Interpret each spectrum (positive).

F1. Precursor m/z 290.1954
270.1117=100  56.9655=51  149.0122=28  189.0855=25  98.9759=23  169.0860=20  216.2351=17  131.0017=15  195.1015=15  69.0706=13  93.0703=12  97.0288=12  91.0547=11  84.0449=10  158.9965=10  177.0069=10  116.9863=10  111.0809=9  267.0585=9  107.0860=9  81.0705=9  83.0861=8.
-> Tentative composition C14H28NO5+. The call may need more than this one scan. Some main peaks are unassigned, so the spectrum may be mixed. RT 643 s.

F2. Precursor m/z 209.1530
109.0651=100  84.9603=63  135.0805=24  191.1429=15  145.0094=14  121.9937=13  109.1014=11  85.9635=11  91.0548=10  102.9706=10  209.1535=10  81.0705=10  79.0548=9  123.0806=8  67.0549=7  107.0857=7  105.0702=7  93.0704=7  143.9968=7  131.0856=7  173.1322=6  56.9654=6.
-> Likely formula C13H20O2 ([M+H]+, ion C13H21O2+). RT 654 s.
Peaks: 209.1535: C13H21O2+ precursor; 191.1429: C13H19O+; 173.1322: C13H17+; 135.0805: C9H11O+; 131.0856: C10H11+; 123.0806: C8H11O+; 109.1014: C8H13+; 109.0651: C7H9O+; 107.0857: C8H11+; 105.0702: C8H9+; 93.0704: C7H9+; 91.0548: C7H7+; 81.0705: C6H9+; 79.0548: C6H7+; 67.0549: C5H7+

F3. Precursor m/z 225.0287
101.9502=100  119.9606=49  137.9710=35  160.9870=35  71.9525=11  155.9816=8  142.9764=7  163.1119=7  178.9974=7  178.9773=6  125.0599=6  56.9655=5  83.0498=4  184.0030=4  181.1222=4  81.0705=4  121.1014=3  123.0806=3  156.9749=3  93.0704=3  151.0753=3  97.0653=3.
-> Likely inorganic or metal-containing ion. RT 651 s.

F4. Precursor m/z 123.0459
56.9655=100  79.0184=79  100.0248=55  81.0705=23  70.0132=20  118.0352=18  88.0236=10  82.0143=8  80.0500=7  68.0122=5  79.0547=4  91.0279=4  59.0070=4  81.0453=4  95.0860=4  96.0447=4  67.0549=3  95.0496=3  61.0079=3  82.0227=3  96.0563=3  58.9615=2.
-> Small ions: 79.0184 C5H3O+. No formula scored well. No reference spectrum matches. RT 641 s.

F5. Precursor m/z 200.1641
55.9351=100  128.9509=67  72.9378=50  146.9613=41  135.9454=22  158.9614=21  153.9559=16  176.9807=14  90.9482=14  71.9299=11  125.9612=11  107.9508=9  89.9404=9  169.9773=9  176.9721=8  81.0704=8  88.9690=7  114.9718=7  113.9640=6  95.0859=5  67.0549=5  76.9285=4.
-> Tentative composition C11H22NO2+. The call may need more than this one scan. Some main peaks are unassigned, so the spectrum may be mixed. RT 648 s.

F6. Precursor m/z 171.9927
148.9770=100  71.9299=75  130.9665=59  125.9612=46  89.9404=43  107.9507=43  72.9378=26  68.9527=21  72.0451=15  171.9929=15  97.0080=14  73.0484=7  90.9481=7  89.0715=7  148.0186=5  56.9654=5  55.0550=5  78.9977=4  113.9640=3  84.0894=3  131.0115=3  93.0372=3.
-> Likely inorganic or metal-containing ion. RT 648 s.

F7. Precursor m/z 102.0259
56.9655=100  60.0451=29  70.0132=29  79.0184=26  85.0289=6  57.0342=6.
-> No formula scored well. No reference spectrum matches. RT 653 s.

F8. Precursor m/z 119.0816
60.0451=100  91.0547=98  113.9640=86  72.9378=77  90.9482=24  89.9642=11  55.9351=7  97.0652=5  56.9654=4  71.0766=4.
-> Tentative composition C4H11N2O2+. Some main peaks are unassigned, so the spectrum may be mixed. RT 654 s.

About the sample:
Organism: Arabidopsis thaliana
MS platform: Q Exactive
Sample metadata: method: C18 reverse phase, positive ESI, Q Exactive; setting: ambient light; treatment: wounding; extract: methanol-water (1:1); time: 3 h after wounding; material: leaves; genotype: sulfotransferase 2a mutant
Dataset: Athaliana WT mutant 0-6h positive mode
Accession: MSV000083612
